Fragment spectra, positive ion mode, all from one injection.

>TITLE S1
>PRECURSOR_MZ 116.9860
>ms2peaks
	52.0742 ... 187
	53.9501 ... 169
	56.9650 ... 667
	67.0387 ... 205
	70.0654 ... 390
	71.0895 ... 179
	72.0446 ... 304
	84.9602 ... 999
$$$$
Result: Reads as inorganic or metal-containing ion. This scan alone may not settle the call. RT = 327 s CE 35.

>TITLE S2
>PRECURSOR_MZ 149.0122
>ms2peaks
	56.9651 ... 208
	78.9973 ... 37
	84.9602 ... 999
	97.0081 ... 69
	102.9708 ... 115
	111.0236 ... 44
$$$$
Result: Reads as calcium adduct ion (CaC3H9O4+). The spectrum may be mixed. RT = 324 s CE 35.

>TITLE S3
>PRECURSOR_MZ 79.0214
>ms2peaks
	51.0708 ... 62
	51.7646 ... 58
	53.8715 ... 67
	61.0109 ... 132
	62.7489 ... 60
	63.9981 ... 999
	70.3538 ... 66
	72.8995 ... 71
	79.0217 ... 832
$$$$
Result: Likely Dimethyl sulfoxide, C[S+](C)[O-] or a close isomer (C2H6OS, [M+H]+). RT = 326 s CE 35.
Candidates for C2H6OS [M+H]+, with the chance of each: 44% Dimethyl sulfoxide, C[S+](C)[O-]; 4% 2-Mercaptoethanol, OCCS; 52% not listed
Peak formulas, by exact mass: 61.0109 C2H5S+ loss of H2O; 79.0217 C2H7OS+ (precursor)

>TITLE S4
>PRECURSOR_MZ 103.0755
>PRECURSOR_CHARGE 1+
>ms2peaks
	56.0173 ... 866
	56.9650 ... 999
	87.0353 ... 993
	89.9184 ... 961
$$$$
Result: Likely formula C5H10O2 ([M+H]+, ion C5H11O2+). Some main peaks are unassigned, so the spectrum may be mixed. RT = 323 s CE 35.

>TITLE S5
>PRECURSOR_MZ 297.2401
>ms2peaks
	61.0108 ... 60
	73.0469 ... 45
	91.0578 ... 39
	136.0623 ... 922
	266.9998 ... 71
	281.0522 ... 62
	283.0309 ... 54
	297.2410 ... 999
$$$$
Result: Reads as siloxane background ion. This scan alone may not settle the call. RT = 331 s CE 35.

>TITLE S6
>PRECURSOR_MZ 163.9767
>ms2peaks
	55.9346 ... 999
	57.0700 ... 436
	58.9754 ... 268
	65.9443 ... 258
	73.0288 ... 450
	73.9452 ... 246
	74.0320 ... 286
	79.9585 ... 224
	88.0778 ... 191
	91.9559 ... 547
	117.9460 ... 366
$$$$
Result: Reads as iron adduct ion (FeC3H8O4+). RT = 338 s CE 35.

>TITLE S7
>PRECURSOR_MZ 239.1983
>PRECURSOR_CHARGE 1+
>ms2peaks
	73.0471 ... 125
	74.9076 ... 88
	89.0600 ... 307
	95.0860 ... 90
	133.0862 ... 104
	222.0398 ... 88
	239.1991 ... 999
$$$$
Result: Ion formula probably C13H28NaO2+. This ion alone may not settle the call. RT = 334 s CE 35.

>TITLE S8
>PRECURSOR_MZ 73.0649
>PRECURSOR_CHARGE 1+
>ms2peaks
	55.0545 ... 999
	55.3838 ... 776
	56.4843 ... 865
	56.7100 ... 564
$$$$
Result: The ion is C4H9O+. This scan alone may not settle the call. Some main peaks are unassigned, so the spectrum may be mixed. RT = 327 s CE 35.

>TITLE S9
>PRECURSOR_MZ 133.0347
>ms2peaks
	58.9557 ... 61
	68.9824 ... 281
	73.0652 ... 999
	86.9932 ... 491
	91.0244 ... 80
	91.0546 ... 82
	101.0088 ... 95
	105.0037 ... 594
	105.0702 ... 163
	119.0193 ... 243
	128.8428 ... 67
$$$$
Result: Reads as magnesium adduct ion (MgC3H9O4+). The spectrum may be mixed. RT = 342 s CE 35.

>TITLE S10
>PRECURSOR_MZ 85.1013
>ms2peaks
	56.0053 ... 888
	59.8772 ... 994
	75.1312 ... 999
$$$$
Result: The ion is C6H13+. Possibly formed in the source. Some main peaks are unassigned, so the spectrum may be mixed. The spectrum may be mixed. RT = 328 s CE 35.

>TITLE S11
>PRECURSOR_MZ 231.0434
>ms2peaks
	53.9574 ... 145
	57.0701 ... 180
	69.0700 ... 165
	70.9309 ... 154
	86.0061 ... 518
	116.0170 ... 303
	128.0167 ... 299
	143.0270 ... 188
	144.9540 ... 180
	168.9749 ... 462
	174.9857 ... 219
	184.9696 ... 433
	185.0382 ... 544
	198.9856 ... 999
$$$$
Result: Mass differences fit CH2O2 to 185.0382. Fragments with one fitting formula: 69.0700 C5H9+, 57.0701 C4H9+. Formula: undetermined. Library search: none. RT = 343 s CE 35.

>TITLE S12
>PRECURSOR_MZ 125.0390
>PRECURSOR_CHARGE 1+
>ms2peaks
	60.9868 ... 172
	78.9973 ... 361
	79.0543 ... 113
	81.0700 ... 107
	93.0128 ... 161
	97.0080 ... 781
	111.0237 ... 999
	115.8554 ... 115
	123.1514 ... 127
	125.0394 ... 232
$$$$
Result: Reads as aluminium adduct ion (AlC2H10O4+). RT = 337 s CE 35.

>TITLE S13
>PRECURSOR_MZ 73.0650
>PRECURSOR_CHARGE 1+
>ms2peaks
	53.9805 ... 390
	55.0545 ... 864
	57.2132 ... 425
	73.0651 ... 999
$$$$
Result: The ion is C4H9O+. RT = 343 s CE 35.
Candidates for C4H8O [M+H]+, with the chance of each: 14% 2-methylpropanal, CC(C)C=O; 8% Butanone, CCC(C)=O; 3% Butanal, CCCC=O; 75% not listed
Peak formulas, by exact mass: 55.0545 C4H7+ loss of H2O; 73.0651 C4H9O+ (precursor)

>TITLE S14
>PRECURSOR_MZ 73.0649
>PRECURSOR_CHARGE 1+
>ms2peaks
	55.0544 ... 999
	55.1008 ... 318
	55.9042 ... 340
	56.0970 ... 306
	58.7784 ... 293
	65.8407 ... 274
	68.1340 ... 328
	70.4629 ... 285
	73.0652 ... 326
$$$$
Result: The ion is C4H9O+. Some main peaks are unassigned, so the spectrum may be mixed. RT = 337 s CE 35.

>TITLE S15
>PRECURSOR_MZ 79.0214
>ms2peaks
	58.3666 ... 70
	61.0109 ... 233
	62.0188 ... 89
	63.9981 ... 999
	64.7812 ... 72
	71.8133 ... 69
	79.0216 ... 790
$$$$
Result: C2H6OS, seen as [M+H]+; assigned to Dimethyl sulfoxide, C[S+](C)[O-]. RT = 332 s CE 35.
Candidates for C2H6OS [M+H]+, with the chance of each: 90% Dimethyl sulfoxide, C[S+](C)[O-]; 10% not listed
Peak formulas, by exact mass: 61.0109 C2H5S+ loss of H2O; 79.0216 C2H7OS+ (precursor)

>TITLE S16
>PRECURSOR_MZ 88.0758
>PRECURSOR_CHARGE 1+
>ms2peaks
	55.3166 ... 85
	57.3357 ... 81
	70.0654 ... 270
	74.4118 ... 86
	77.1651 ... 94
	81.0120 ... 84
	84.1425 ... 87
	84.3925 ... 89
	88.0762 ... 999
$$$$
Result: The ion is C4H10NO+. This scan alone may not settle the call. RT = 325 s CE 35.

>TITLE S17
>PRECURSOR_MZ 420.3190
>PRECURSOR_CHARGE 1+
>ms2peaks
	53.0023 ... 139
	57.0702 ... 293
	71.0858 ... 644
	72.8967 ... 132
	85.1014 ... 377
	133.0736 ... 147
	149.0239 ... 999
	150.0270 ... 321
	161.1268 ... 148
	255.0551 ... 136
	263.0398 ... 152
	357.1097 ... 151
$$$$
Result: [M+H]+ of C26H42O4; a weak lead is Diisononyl phthalate, CC(C)CCCCCCOC(=O)c1ccccc1C(=O)OCCCCCCC(C)C or something close to it. The selected precursor is its M+1 isotope peak. RT = 325 s CE 35.

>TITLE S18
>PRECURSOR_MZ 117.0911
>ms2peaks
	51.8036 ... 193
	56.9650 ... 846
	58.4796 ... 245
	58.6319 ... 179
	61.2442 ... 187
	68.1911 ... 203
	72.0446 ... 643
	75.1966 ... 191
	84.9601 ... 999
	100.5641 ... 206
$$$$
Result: Likely formula C6H12O2 ([M+H]+, ion C6H13O2+). Some main peaks are unassigned, so the spectrum may be mixed. The spectrum may be mixed. RT = 325 s CE 35.

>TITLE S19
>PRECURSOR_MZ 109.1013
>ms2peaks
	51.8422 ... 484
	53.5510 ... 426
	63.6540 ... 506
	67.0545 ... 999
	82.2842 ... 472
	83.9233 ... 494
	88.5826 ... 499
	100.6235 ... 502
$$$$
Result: The ion is C8H13+. This scan alone may not settle the call. Some main peaks are unassigned, so the spectrum may be mixed. RT = 325 s CE 35.

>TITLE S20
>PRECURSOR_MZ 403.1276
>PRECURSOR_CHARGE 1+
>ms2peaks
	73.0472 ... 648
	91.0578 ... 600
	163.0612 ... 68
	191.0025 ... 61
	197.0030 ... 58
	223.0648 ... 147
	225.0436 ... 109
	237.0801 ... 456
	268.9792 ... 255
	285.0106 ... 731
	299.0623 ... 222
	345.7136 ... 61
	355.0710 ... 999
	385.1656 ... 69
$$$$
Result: Reads as siloxane background ion. RT = 330 s CE 35.

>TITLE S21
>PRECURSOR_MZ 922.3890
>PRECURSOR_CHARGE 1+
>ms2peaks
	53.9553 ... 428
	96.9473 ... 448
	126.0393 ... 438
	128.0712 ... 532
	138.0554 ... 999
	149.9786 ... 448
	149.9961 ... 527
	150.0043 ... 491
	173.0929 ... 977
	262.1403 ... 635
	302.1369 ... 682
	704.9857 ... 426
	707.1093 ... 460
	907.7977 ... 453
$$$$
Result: Likely (NAG)(anNAM)-AemA, CC(=O)NC1C(OC2C3COC(O3)C(NC(C)=O)C2OC(C)C(=O)NC(C)C(=O)NC(CCC(=O)NC(CCCC(N)C(=O)O)C(=O)NC(C)C(=O)O)C(=O)O)OC(CO)C(O)C1O or a close isomer (C37H59N7O20, [M+H]+). RT = 323 s CE 35.
Candidates for C37H59N7O20 [M+H]+, with the chance of each: 44% (NAG)(anNAM)-AemA, CC(=O)NC1C(OC2C3COC(O3)C(NC(C)=O)C2OC(C)C(=O)NC(C)C(=O)NC(CCC(=O)NC(CCCC(N)C(=O)O)C(=O)NC(C)C(=O)O)C(=O)O)OC(CO)C(O)C1O; 3% CC(=O)NC1C(OC2C3COC(O3)C(NC(C)=O)C2OC(C)C(=O)NC(C)C(=O)NC(CCC(=O)O)C(=O)NC(CCCC(N)C(=O)O)C(=O)NC(C)C(=O)O)OC(CO)C(O)C1O; 3% CC(=O)NC1C(OC2C3COC(O3)C(NC(C)=O)C2OC(C)C(=O)NC(C)C(=O)NC(CCC(=O)O)C(=O)NC(CCCC(N)C(=O)NC(C)C(=O)O)C(=O)O)OC(CO)C(O)C1O; 50% not listed
Peak formulas, by exact mass: 128.0712 C6H10NO2+; 138.0554 C7H8NO2+; 150.0043 C3H4NO6+; 173.0929 C7H13N2O3+; 262.1403 C10H20N3O5+

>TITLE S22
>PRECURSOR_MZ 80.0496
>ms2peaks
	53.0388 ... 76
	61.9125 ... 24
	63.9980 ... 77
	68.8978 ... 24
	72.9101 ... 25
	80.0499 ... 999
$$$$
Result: Ion formula probably C5H6N+. RT = 337 s CE 35.

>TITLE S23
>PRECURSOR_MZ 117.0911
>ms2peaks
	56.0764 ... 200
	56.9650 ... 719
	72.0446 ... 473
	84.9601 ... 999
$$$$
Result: Likely formula C6H12O2 ([M+H]+, ion C6H13O2+). Some main peaks are unassigned, so the spectrum may be mixed. The spectrum may be mixed. RT = 341 s CE 35.

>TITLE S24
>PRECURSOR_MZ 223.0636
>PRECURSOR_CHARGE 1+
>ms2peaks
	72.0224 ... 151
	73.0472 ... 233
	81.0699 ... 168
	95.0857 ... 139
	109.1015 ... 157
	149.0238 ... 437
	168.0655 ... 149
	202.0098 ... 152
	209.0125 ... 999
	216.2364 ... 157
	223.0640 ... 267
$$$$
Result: Fragments with one fitting formula: 95.0857 C7H11+, 81.0699 C6H9+. Formula: undetermined. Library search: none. RT = 326 s CE 35.

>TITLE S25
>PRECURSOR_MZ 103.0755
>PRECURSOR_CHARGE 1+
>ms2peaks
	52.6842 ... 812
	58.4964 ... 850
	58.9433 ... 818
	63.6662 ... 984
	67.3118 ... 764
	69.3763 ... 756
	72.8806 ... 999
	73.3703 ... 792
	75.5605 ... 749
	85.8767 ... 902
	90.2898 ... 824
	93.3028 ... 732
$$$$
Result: Likely formula C5H10O2 ([M+H]+, ion C5H11O2+). Some main peaks are unassigned, so the spectrum may be mixed. RT = 328 s CE 35.

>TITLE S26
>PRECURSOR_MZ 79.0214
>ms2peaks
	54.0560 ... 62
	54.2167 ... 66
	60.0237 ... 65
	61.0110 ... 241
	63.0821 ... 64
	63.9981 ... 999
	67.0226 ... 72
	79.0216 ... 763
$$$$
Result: Likely Dimethyl sulfoxide, C[S+](C)[O-] or a close isomer (C2H6OS, [M+H]+). RT = 337 s CE 35.
Candidates for C2H6OS [M+H]+, with the chance of each: 44% Dimethyl sulfoxide, C[S+](C)[O-]; 4% 2-Mercaptoethanol, OCCS; 52% not listed
Peak formulas, by exact mass: 61.0110 C2H5S+ loss of H2O; 79.0216 C2H7OS+ (precursor)

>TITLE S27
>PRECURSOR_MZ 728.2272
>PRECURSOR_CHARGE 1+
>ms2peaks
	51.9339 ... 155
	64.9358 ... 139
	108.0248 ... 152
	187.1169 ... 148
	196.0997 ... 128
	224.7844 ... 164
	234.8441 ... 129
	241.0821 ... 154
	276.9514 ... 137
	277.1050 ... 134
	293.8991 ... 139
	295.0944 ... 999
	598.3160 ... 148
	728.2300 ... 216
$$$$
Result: Ion formula probably C30H34N9O13+. This scan alone may not settle the call. RT = 336 s CE 35.

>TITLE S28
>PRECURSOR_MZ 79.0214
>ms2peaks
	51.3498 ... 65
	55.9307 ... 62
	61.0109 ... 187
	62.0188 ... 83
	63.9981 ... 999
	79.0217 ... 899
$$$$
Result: C2H6OS, seen as [M+H]+; assigned to Dimethyl sulfoxide, C[S+](C)[O-]. RT = 342 s CE 35.
Candidates for C2H6OS [M+H]+, with the chance of each: 90% Dimethyl sulfoxide, C[S+](C)[O-]; 10% not listed
Peak formulas, by exact mass: 61.0109 C2H5S+ loss of H2O; 79.0217 C2H7OS+ (precursor)

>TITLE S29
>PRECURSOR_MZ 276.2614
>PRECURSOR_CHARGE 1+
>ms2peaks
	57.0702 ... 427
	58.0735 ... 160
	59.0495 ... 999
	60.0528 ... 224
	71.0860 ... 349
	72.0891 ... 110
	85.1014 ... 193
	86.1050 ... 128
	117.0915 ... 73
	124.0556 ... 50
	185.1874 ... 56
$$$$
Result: Likely formula C16H34O3 ([M+H]+, ion C16H35O3+). The selected precursor is its M+1 isotope peak. RT = 339 s CE 35.

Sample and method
Organism or sample type: Vibrio cholerae
Mass spectrometer: Thermo Fusion Orbitrap
This injection: material: bacterial cells; strain: N16961 background; method: rp pos; sample source: Bacterial origin; factor: mutanat
Study: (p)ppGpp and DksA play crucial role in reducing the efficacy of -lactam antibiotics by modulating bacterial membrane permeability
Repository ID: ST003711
